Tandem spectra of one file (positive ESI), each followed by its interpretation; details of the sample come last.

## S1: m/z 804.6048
[87.044, 15] [C4H7O2+]  [89.059, 100] [C4H9O2+]  [117.091, 2]  [131.070, 6] [C6H11O3+]  [133.086, 100]
[175.097, 5] [C8H15O4+]  [177.112, 20] [C8H17O4+]  [221.139, 7] [C10H21O5+]  [265.165, 4]  [283.176, 3]
[309.191, 5] [C14H29O7+]  [353.218, 3]  [437.494, 2]  [503.308, 3]  [547.330, 3]
[575.465, 2]  [591.361, 40] [C26H55O14+]  [804.606, 14] [C40H86NO14+ precursor]
-> Ion formula probably C40H86NO14+. Confidence 0.50. Observed at 12.8 min.
Possible structures for C40H82O14 [M+NH4]+ (probability): CCCCCCCCCCCCCCOCCOCCOCCOCCOCCOCCOCCOCCOCCOCCOCCOCCOCCO, p=0.42; something else, p=0.58

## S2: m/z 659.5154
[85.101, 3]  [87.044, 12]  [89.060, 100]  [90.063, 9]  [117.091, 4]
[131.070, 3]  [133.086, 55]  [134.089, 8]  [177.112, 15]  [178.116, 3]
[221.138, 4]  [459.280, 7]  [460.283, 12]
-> Small ions: 89.060 C4H9O2+, 87.044 C4H7O2+. Possible markers: 89.060 (polyethylene glycol unit). Observed at 12.6 min.

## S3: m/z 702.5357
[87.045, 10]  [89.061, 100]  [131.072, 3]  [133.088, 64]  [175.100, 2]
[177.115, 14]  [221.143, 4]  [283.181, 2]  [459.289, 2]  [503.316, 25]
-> Ion formula probably C35H76NO12+. Observed at 12.6 min.

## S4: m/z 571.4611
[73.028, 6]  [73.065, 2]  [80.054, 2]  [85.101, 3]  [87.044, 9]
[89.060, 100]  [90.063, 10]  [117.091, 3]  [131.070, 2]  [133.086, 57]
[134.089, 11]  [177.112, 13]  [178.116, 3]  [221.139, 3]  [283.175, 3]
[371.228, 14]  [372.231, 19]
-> Ion C29H64NO9+, likely [M+NH4]+ of C29H60O9; structure open. The selected precursor is its M+1 isotope peak. Confidence 0.86. Observed at 12.7 min.

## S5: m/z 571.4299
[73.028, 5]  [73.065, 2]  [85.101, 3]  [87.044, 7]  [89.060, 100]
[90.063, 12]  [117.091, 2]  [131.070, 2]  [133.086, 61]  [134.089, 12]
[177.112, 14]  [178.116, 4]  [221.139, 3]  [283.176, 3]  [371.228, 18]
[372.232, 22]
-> Small ions: 89.060 C4H9O2+, 87.044 C4H7O2+, 73.028 C3H5O2+. Possible markers: 89.060 (polyethylene glycol unit). Observed at 12.7 min.

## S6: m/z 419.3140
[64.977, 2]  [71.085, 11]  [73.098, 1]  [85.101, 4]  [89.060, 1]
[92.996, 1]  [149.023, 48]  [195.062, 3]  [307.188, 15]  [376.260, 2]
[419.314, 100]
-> Ion formula probably C24H44NaO4+. Observed at 12.7 min.

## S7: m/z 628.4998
[87.044, 7] [C4H7O2+]  [89.060, 100] [C4H9O2+]  [131.070, 2]  [133.086, 65]  [177.112, 14] [C8H17O4+]
[221.139, 4]  [283.176, 2]  [327.202, 3]  [371.228, 4]  [415.254, 35] [C18H39O10+]
[628.499, 2] [C32H70NO10+ precursor]
-> Tentatively CCCCCCCCCCCCCCOCCOCCOCCOCCOCCOCCOCCOCCOCCO or a related isomer (C32H66O10, [M+NH4]+). Confidence 0.66. Observed at 12.7 min.
Possible structures for C32H66O10 [M+NH4]+ (probability): CCCCCCCCCCCCCCOCCOCCOCCOCCOCCOCCOCCOCCOCCO, p=0.66; something else, p=0.34

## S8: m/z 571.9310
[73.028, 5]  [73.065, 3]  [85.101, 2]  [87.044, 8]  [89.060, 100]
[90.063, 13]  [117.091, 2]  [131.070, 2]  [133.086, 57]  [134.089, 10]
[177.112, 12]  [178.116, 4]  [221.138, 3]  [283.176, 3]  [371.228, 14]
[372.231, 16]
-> Small ions: 89.060 C4H9O2+, 87.044 C4H7O2+. Possible markers: 89.060 (polyethylene glycol unit). Observed at 12.7 min.

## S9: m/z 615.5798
[85.101, 2]  [87.044, 10] [C4H7O2+]  [89.060, 100]  [90.063, 12]  [117.091, 3]
[131.070, 2]  [133.086, 56]  [134.089, 11]  [177.113, 14]  [178.116, 3]
[221.139, 3]  [283.177, 2]  [358.070, 2]  [415.257, 11]  [416.260, 16]
[615.583, 11] [C38H76N2NaO2+ precursor]
-> Tentatively CCCCCCCCCCCCCCCCCC(=O)NCCNC(=O)CCCCCCCCCCCCCCCCC or a related isomer (C38H76N2O2, [M+Na]+). Another ion of the same compound would help confirm this. Confidence 0.57. Observed at 12.7 min.

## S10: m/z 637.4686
[80.054, 4]  [83.085, 2]  [85.101, 6] [C6H13+]  [87.044, 16] [C4H7O2+]  [89.060, 100]
[97.101, 4] [C7H13+]  [102.067, 4]  [117.091, 7] [C6H13O2+]  [124.081, 2]  [131.070, 3]
[133.086, 53]  [155.099, 3]  [177.112, 17]  [199.125, 3]  [221.139, 5]
[239.149, 2]  [283.175, 9] [C12H27O7+]  [284.178, 3]
-> Ion formula probably C37H65O8+. Confidence 0.51. Observed at 12.6 min.

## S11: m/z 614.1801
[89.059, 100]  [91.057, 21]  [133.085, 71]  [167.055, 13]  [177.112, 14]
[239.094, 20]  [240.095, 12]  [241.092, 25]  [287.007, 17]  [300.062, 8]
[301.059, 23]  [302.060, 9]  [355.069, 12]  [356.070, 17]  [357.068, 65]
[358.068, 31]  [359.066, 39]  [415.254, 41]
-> Small ions: 89.059 C4H9O2+. Possible markers: 89.059 (polyethylene glycol unit). Observed at 12.6 min.

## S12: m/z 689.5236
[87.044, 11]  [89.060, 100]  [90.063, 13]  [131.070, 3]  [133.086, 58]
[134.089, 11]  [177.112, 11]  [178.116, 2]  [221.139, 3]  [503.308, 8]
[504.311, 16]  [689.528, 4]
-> Ion formula probably C34H74NO12+. The selected precursor is its M+1 isotope peak. Confidence 0.73. Observed at 12.8 min.

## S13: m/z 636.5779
[87.044, 4]  [89.059, 100]  [133.086, 56]  [149.045, 2]  [151.096, 2]
[177.112, 14]  [195.122, 6] [C8H19O5+]  [239.149, 9] [C10H23O6+]  [283.175, 84] [C12H27O7+]  [636.577, 7] [C36H78NO7+ precursor]
-> Ion formula probably C36H78NO7+. Confidence 0.68. Observed at 12.7 min.
Possible structures for C36H74O7 [M+NH4]+ (probability): CCCCCCCCCCCCOCCOCCOCCOCCOCCOCCOCCCCCCCCCCCC, p=0.09; CCCCCCCCCCCCCCCCCCCCCCCCOCCOCCOCCOCCOCCOCCO (in silico), p=0.08; something else, p=0.83

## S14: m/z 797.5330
[89.059, 8]  [95.085, 8] [C7H11+]  [133.085, 7]  [409.199, 37]  [451.245, 7]
[477.261, 36] [C23H42O8P+]  [523.472, 13]  [524.475, 23]  [537.488, 16] [C34H65O4+]  [538.491, 34]
[545.326, 7]  [552.506, 7]  [559.342, 7]  [577.352, 6] [C29H54O9P+]  [697.446, 11]
[765.504, 11] [C41H75NaO9P+]  [779.520, 28] [C42H77NaO9P+]  [797.532, 100] [C42H79NaO10P+ precursor]
-> Ion formula probably C42H79NaO10P+. Observed at 12.6 min.

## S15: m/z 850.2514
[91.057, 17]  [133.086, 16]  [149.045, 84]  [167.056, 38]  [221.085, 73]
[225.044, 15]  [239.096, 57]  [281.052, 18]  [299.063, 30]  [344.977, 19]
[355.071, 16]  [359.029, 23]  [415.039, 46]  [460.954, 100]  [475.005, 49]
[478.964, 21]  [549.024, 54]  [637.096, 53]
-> Unassigned. Observed at 12.7 min.

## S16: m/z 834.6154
[89.060, 100] [C4H9O2+]  [117.091, 3]  [131.071, 5] [C6H11O3+]  [133.086, 94]  [149.045, 6] [C5H9O5+]
[175.097, 6] [C8H15O4+]  [177.112, 22] [C8H17O4+]  [221.139, 8] [C10H21O5+]  [225.044, 4]  [226.952, 3]
[283.177, 3]  [309.194, 4]  [549.488, 9]  [561.496, 4]  [563.504, 5]
[591.358, 5] [C26H55O14+]  [635.387, 34] [C28H59O15+]  [834.615, 18] [C41H88NO15+ precursor]
-> Ion formula probably C41H88NO15+. A better scan would help confirm this. Confidence 0.69. Observed at 12.7 min.
Possible structures for C41H84O15 [M+NH4]+ (probability): CCCCCCCCCCCCCOCCOCCOCCOCCOCCOCCOCCOCCOCCOCCOCCOCCOCCOCCO, p=0.29; something else, p=0.71

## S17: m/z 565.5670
[281.295, 30] [C18H37N2+]  [282.279, 100] [C18H36NO+]  [299.306, 31] [C18H39N2O+]  [309.326, 30] [C20H41N2+]  [310.310, 96] [C20H40NO+]
[327.337, 29] [C20H43N2O+]  [565.566, 12] [C36H73N2O2+ precursor]
-> Likely N-[2-(hexadecanoylamino)ethyl]octadecanamide, CCCCCCCCCCCCCCCCCC(=O)NCCNC(=O)CCCCCCCCCCCCCCC or a close isomer (C36H72N2O2, [M+H]+). Likely class: Fatty Acyls. Confidence 0.73. Observed at 12.8 min.
Possible structures for C36H72N2O2 [M+H]+ (probability): N-[2-(hexadecanoylamino)ethyl]octadecanamide, CCCCCCCCCCCCCCCCCC(=O)NCCNC(=O)CCCCCCCCCCCCCCC, p=0.73; something else, p=0.27

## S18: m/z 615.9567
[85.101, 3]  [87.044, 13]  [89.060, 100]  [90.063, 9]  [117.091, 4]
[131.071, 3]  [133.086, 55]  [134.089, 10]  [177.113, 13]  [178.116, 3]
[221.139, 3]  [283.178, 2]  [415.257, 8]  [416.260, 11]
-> Small ions: 89.060 C4H9O2+, 87.044 C4H7O2+. Possible markers: 89.060 (polyethylene glycol unit). Observed at 12.7 min.

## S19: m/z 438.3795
[89.059, 100]  [133.086, 62]  [151.096, 6] [C6H15O4+]  [177.112, 9]  [195.123, 7] [C8H19O5+]
[239.149, 71] [C10H23O6+]
-> Ion C23H52NO6+, likely [M+NH4]+ of C23H48O6; structure open. Confidence 0.89. Observed at 12.7 min.
Possible structures for C23H48O6 [M+NH4]+ (probability): 2-[2-[2-[2-(2-tridecoxyethoxy)ethoxy]ethoxy]ethoxy]ethanol, CCCCCCCCCCCCCOCCOCCOCCOCCOCCO, p=0.20; CCCCCCCCCCCC(C)OCCOCCOCCOCCOCCO (in silico), p=0.11; something else, p=0.69

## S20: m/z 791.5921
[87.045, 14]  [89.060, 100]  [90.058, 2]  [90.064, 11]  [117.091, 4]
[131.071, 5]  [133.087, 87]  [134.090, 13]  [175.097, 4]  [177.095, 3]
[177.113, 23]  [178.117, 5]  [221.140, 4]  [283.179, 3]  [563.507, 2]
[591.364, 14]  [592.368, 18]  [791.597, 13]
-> Ion formula probably C39H84NO14+. The selected precursor is its M+1 isotope peak. Confidence 0.71. Observed at 12.5 min.

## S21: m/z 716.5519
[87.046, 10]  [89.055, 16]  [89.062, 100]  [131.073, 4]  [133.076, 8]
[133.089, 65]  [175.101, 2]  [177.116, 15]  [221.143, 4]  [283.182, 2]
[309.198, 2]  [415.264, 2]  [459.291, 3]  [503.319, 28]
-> Ion formula probably C36H78NO12+. A better scan would help confirm this. Much of the strong signal is not assigned to this ion. Observed at 12.6 min.

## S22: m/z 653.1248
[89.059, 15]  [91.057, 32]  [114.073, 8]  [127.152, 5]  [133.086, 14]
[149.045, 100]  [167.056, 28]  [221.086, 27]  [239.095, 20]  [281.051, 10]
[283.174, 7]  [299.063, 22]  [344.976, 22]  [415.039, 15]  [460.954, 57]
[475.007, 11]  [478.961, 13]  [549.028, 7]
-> Likely siloxane background ion. Confidence 0.95. Observed at 12.7 min.

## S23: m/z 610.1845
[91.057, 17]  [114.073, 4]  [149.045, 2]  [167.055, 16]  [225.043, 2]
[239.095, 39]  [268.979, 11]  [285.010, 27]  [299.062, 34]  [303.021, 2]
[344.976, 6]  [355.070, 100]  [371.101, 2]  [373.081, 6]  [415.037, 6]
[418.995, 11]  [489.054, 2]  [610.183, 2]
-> Likely siloxane background ion. Confidence 0.95. Observed at 12.5 min.

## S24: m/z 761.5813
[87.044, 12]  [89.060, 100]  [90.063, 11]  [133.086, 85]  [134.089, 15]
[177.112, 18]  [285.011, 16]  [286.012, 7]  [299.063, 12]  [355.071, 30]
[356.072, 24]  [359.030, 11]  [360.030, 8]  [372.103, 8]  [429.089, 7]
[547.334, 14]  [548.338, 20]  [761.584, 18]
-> Ion formula probably C38H82NO13+. The selected precursor is its M+1 isotope peak. Confidence 0.73. Observed at 12.8 min.

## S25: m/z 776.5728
[87.044, 16] [C4H7O2+]  [89.060, 100] [C4H9O2+]  [117.091, 3]  [131.070, 7] [C6H11O3+]  [133.086, 95]
[175.097, 5] [C8H15O4+]  [177.112, 21] [C8H17O4+]  [221.139, 9] [C10H21O5+]  [283.176, 4]  [309.192, 3]
[353.219, 2]  [547.335, 3]  [591.361, 32]  [708.498, 4]  [776.578, 8] [C38H82NO14+ precursor]
-> Ion formula probably C38H82NO14+. Confidence 0.50. Observed at 12.6 min.
Possible structures for C38H78O14 [M+NH4]+ (probability): CCCCCCCCCCCCOCCOCCOCCOCCOCCOCCOCCOCCOCCOCCOCCOCCOCCO, p=0.42; something else, p=0.58

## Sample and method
Sample origin: Burkholderia
Instrument: Orbitrap ID-X
Method: Orbitrap ID-X LC-MS/MS
Extract: methanol pellet extraction
Title: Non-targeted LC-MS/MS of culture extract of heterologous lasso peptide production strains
